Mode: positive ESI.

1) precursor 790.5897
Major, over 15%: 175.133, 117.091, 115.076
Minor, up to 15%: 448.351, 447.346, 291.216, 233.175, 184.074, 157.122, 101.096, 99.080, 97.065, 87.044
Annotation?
Likely CC(O)COC(C)COC(C)COC(C)COC(C)COC(C)COC(C)COC(C)COC(C)COC(C)COC(C)COC(C)COC(C)CO (C39H80O14, [M+NH4]+). Class: Organooxygen compounds. tR 10.0 min.
Ranked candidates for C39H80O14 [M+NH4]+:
- 76% CC(O)COC(C)COC(C)COC(C)COC(C)COC(C)COC(C)COC(C)COC(C)COC(C)COC(C)COC(C)COC(C)CO
- 24% not listed
Peaks:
- 99.080 = C6H11O+
- 101.096 = C6H13O+
- 115.076 = C6H11O2+
- 117.091 = C6H13O2+
- 175.133 = C9H19O3+
- 233.175 = C12H25O4+

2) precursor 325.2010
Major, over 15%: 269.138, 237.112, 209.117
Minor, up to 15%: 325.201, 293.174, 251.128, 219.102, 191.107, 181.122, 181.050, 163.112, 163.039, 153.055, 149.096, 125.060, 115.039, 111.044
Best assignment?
Likely formula C18H28O5 ([M+H]+, ion C18H29O5+). tR 10.1 min.
Peaks:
- 111.044 = C6H7O2+
- 153.055 = C8H9O3+
- 181.050 = C9H9O4+
- 191.107 = C12H15O2+
- 209.117 = C12H17O3+
- 237.112 = C13H17O4+
- 269.138 = C14H21O5+
- 293.174 = C17H25O4+
- 325.201 = C18H29O5+ (precursor)

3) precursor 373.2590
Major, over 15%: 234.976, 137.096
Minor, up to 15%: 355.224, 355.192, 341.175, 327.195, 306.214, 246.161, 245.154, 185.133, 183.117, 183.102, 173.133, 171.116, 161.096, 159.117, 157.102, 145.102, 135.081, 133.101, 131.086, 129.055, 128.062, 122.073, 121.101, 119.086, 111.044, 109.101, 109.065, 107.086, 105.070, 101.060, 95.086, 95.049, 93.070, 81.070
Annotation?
Tentative composition C20H37O6+. Some main peaks are unassigned, so the spectrum may be mixed. tR 10.1 min.

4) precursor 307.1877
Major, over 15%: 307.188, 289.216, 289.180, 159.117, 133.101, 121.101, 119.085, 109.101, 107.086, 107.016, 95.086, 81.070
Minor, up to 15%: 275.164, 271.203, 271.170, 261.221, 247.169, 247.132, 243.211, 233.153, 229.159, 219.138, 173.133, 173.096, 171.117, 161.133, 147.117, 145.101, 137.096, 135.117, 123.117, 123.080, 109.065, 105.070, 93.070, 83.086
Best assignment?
Likely formula C16H28O4 ([M+Na]+, ion C16H28NaO4+). tR 10.3 min.
Peaks:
- 81.070 = C6H9+
- 83.086 = C6H11+
- 93.070 = C7H9+
- 95.086 = C7H11+
- 105.070 = C8H9+
- 107.086 = C8H11+
- 109.065 = C7H9O+
- 109.101 = C8H13+
- 119.085 = C9H11+
- 121.101 = C9H13+
- 123.080 = C8H11O+
- 123.117 = C9H15+
- 133.101 = C10H13+
- 135.117 = C10H15+
- 137.096 = C9H13O+
- 145.101 = C11H13+
- 147.117 = C11H15+
- 159.117 = C12H15+
- 161.133 = C12H17+
- 171.117 = C13H15+
- 173.133 = C13H17+
- 219.138 = C14H19O2+
- 229.159 = C16H21O+
- 247.169 = C16H23O2+
- 307.188 = C16H28NaO4+ (precursor)

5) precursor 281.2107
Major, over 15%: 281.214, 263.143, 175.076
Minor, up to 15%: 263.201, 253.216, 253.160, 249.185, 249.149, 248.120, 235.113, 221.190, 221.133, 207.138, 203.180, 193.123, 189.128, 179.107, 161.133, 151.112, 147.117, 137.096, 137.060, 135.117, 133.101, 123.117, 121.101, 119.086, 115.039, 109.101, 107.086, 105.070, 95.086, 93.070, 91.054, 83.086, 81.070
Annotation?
Tentative composition C17H29O3+. Some main peaks are unassigned, so the spectrum may be mixed. tR 10.3 min.

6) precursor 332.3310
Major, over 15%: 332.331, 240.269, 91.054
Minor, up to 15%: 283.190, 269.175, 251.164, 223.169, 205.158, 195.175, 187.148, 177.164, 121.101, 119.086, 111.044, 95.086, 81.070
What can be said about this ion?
[M]+ of C23H42N; probably Benzyl-dimethyl-tetradecylammonium, CCCCCCCCCCCCCC[N+](C)(C)Cc1ccccc1 or a near isomer. tR 10.3 min.
Ranked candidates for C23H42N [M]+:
- 18% Benzyl-dimethyl-tetradecylammonium, CCCCCCCCCCCCCC[N+](C)(C)Cc1ccccc1
- 82% not listed
Peaks:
- 91.054 = C7H7+
- 240.269 = C16H34N+
- 332.331 = C23H42N+ (precursor)

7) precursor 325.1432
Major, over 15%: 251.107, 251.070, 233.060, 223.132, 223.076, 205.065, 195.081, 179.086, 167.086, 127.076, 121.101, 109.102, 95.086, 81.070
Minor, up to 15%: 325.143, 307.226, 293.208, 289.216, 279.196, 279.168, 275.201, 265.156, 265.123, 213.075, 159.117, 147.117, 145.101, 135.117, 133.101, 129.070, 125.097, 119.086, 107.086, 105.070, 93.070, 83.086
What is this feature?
Likely formula C20H20O4 ([M+H]+, ion C20H21O4+). tR 10.3 min.
Peaks:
- 81.070 = C6H9+
- 83.086 = C6H11+
- 93.070 = C7H9+
- 95.086 = C7H11+
- 105.070 = C8H9+
- 107.086 = C8H11+
- 109.102 = C8H13+
- 119.086 = C9H11+
- 121.101 = C9H13+
- 125.097 = C8H13O+
- 127.076 = C7H11O2+
- 129.070 = C10H9+
- 133.101 = C10H13+
- 135.117 = C10H15+
- 145.101 = C11H13+
- 147.117 = C11H15+
- 159.117 = C12H15+
- 167.086 = C13H11+
- 179.086 = C14H11+
- 195.081 = C14H11O+
- 205.065 = C15H9O+
- 223.076 = C15H11O2+
- 251.070 = C16H11O3+
- 251.107 = C17H15O2+
- 265.123 = C18H17O2+
- 325.143 = C20H21O4+ (precursor)

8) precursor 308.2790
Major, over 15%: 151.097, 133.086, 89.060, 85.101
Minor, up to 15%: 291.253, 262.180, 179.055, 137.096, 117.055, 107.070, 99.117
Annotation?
[M+NH4]+ of C16H34O4; a weak lead is 2-[2-(2-decoxyethoxy)ethoxy]ethanol, CCCCCCCCCCOCCOCCOCCO or something close to it. Class: Organooxygen compounds. tR 10.3 min.
Ranked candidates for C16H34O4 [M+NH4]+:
- 56% 2-[2-(2-decoxyethoxy)ethoxy]ethanol, CCCCCCCCCCOCCOCCOCCO
- 11% 2-[2-[2-(8-methylnonoxy)ethoxy]ethoxy]ethanol, CC(C)CCCCCCCOCCOCCOCCO
- 33% not listed
Peaks:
- 85.101 = C6H13+
- 107.070 = C4H11O3+
- 117.055 = C5H9O3+
- 151.097 = C6H15O4+
- 291.253 = C16H35O4+

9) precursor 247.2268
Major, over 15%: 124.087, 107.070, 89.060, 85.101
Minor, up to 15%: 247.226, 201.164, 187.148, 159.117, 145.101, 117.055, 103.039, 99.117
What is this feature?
[M+H]+ of C14H30O3; a weak lead is 2-(2-decoxyethoxy)ethanol, CCCCCCCCCCOCCOCCO or something close to it. Class: Organooxygen compounds. tR 10.4 min.
Ranked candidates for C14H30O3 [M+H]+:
- 61% 2-(2-decoxyethoxy)ethanol, CCCCCCCCCCOCCOCCO
- 5% 2-[2-(8-methylnonoxy)ethoxy]ethanol, CC(C)CCCCCCCOCCOCCO
- 34% not listed
Peaks:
- 85.101 = C6H13+
- 107.070 = C4H11O3+
- 247.226 = C14H31O3+ (precursor)

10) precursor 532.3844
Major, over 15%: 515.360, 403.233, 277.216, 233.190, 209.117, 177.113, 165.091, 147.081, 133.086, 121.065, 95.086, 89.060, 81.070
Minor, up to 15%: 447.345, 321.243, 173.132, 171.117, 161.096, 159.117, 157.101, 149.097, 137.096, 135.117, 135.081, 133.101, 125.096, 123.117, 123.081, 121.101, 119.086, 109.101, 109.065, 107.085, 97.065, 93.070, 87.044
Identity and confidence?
Tentatively CC(C)(C)CC(C)(C)c1ccc(OCCOCCOCCOCCOCCOCCOCCO)cc1 (C28H50O8, [M+NH4]+). Class: Benzene and substituted derivatives. tR 10.4 min.
Ranked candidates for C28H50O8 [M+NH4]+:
- 70% CC(C)(C)CC(C)(C)c1ccc(OCCOCCOCCOCCOCCOCCOCCO)cc1
- 30% not listed
Peaks:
- 81.070 = C6H9+
- 87.044 = C4H7O2+
- 93.070 = C7H9+
- 95.086 = C7H11+
- 97.065 = C6H9O+
- 107.085 = C8H11+
- 109.065 = C7H9O+
- 109.101 = C8H13+
- 119.086 = C9H11+
- 121.065 = C8H9O+
- 121.101 = C9H13+
- 123.081 = C8H11O+
- 123.117 = C9H15+
- 125.096 = C8H13O+
- 133.101 = C10H13+
- 135.081 = C9H11O+
- 135.117 = C10H15+
- 137.096 = C9H13O+
- 147.081 = C10H11O+
- 149.097 = C10H13O+
- 157.101 = C12H13+
- 159.117 = C12H15+
- 161.096 = C11H13O+
- 165.091 = C10H13O2+
- 171.117 = C13H15+
- 173.132 = C13H17+
- 209.117 = C12H17O3+
- 233.190 = C16H25O+
- 277.216 = C18H29O2+
- 403.233 = C20H35O8+
- 515.360 = C28H51O8+

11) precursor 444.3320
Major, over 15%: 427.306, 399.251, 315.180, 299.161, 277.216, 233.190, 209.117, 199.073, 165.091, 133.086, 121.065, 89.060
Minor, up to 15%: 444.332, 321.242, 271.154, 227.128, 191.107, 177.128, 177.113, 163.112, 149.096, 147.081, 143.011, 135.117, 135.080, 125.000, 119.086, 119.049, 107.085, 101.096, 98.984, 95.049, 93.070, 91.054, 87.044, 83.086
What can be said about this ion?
[M+NH4]+ of C24H42O6; a weak lead is CC(C)(C)CC(C)(C)c1ccc(OCCOCCOCCOCCOCCO)cc1 or something close to it. Class: Benzene and substituted derivatives. tR 10.4 min.
Ranked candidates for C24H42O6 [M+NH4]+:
- 35% CC(C)(C)CC(C)(C)c1ccc(OCCOCCOCCOCCOCCO)cc1
- 65% not listed
Peaks:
- 83.086 = C6H11+
- 93.070 = C7H9+
- 101.096 = C6H13O+
- 121.065 = C8H9O+
- 147.081 = C10H11O+
- 165.091 = C10H13O2+
- 209.117 = C12H17O3+
- 227.128 = C12H19O4+
- 233.190 = C16H25O+
- 315.180 = C16H27O6+
- 427.306 = C24H43O6+
- 444.332 = C24H46NO6+ (precursor)

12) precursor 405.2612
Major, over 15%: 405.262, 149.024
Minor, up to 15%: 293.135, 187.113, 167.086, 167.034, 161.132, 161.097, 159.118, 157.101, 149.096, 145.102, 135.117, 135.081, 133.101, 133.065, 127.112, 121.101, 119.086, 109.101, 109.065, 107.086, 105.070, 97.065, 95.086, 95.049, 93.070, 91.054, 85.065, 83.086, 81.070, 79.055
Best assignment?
Likely formula C22H38O5 ([M+Na]+, ion C22H38NaO5+). Another ion of the same compound would help confirm this. tR 10.4 min.
Peaks:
- 109.101 = C8H13+
- 127.112 = C8H15O+
- 149.024 = C8H5O3+
- 167.034 = C8H7O4+
- 405.262 = C22H38NaO5+ (precursor)

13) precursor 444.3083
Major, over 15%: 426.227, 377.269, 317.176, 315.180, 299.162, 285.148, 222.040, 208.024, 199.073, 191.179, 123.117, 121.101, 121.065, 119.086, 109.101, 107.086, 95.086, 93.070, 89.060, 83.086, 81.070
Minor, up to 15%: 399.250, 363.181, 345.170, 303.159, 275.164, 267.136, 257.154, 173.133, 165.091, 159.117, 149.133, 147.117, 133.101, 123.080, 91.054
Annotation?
Tentative composition C20H47NO7P+. This scan alone may not settle the call. tR 10.4 min.
Peaks:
- 81.070 = C6H9+
- 83.086 = C6H11+
- 89.060 = C4H9O2+
- 91.054 = C7H7+
- 93.070 = C7H9+
- 95.086 = C7H11+
- 107.086 = C8H11+
- 109.101 = C8H13+
- 119.086 = C9H11+
- 121.065 = C8H9O+
- 121.101 = C9H13+
- 123.080 = C8H11O+
- 123.117 = C9H15+
- 133.101 = C10H13+
- 147.117 = C11H15+
- 149.133 = C11H17+
- 159.117 = C12H15+
- 165.091 = C10H13O2+
- 173.133 = C13H17+
- 191.179 = C14H23+
- 199.073 = C6H16O5P+
- 299.162 = C12H28O6P+
- 399.250 = C18H40O7P+

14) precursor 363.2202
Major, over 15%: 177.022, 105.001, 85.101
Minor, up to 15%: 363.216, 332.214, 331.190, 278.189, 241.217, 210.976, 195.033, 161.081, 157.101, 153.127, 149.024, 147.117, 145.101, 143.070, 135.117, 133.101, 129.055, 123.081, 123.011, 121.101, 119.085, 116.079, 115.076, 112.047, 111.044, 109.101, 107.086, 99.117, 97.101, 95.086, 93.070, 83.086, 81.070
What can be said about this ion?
Likely formula C18H34O5S ([M+H]+, ion C18H35O5S+). tR 10.5 min.
Peaks:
- 81.070 = C6H9+
- 83.086 = C6H11+
- 85.101 = C6H13+
- 95.086 = C7H11+
- 99.117 = C7H15+
- 105.001 = C3H5O2S+
- 107.086 = C8H11+
- 109.101 = C8H13+
- 111.044 = C6H7O2+
- 115.076 = C6H11O2+
- 121.101 = C9H13+
- 123.011 = C3H7O3S+
- 129.055 = C6H9O3+
- 133.101 = C10H13+
- 135.117 = C10H15+
- 143.070 = C7H11O3+
- 145.101 = C11H13+
- 161.081 = C7H13O4+
- 177.022 = C6H9O4S+

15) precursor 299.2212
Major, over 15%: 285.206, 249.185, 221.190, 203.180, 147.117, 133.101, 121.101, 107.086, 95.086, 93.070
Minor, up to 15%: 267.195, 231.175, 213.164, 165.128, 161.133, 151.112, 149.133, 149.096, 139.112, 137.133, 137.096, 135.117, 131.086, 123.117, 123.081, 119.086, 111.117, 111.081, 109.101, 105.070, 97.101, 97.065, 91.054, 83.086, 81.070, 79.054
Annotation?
A weak lead: FA 16:2;O2 methyl ester, C17H30O4, [M+H]+. tR 10.5 min.
Peaks:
- 79.054 = C6H7+
- 81.070 = C6H9+
- 83.086 = C6H11+
- 91.054 = C7H7+
- 93.070 = C7H9+
- 95.086 = C7H11+
- 97.065 = C6H9O+
- 97.101 = C7H13+
- 105.070 = C8H9+
- 107.086 = C8H11+
- 109.101 = C8H13+
- 111.081 = C7H11O+
- 111.117 = C8H15+
- 119.086 = C9H11+
- 121.101 = C9H13+
- 123.081 = C8H11O+
- 123.117 = C9H15+
- 131.086 = C10H11+
- 133.101 = C10H13+
- 135.117 = C10H15+
- 137.096 = C9H13O+
- 147.117 = C11H15+
- 149.096 = C10H13O+
- 151.112 = C10H15O+
- 161.133 = C12H17+
- 165.128 = C11H17O+
- 203.180 = C15H23+
- 213.164 = C16H21+
- 221.190 = C15H25O+
- 231.175 = C16H23O+
- 249.185 = C16H25O2+
- 267.195 = C16H27O3+
- 285.206 = C16H29O4+

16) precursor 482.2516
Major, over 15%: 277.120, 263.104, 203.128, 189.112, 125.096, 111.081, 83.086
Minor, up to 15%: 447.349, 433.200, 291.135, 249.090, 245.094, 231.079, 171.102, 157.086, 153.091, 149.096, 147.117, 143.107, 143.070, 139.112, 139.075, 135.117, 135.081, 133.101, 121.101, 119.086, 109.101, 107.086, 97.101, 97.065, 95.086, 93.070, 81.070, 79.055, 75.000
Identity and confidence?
Tentative composition C22H41ClNO8+. tR 10.5 min.
Peaks:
- 83.086 = C6H11+
- 93.070 = C7H9+
- 95.086 = C7H11+
- 97.101 = C7H13+
- 107.086 = C8H11+
- 111.081 = C7H11O+
- 121.101 = C9H13+
- 125.096 = C8H13O+
- 135.081 = C9H11O+
- 139.075 = C8H11O2+
- 143.107 = C8H15O2+
- 153.091 = C9H13O2+
- 157.086 = C8H13O3+
- 171.102 = C9H15O3+
- 189.112 = C9H17O4+
- 203.128 = C10H19O4+
- 231.079 = C11H16ClO3+
- 245.094 = C12H18ClO3+
- 263.104 = C12H20ClO4+
- 277.120 = C13H22ClO4+
- 433.200 = C21H34ClO7+

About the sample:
Source given for the study: environmental samples
MS platform: Q-Exactive
Preparation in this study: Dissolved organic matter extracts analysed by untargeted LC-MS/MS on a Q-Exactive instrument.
Method: Q-Exactive LC-MS/MS
Material: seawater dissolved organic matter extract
Title: DOM Scripps Pier - 02162016
Repository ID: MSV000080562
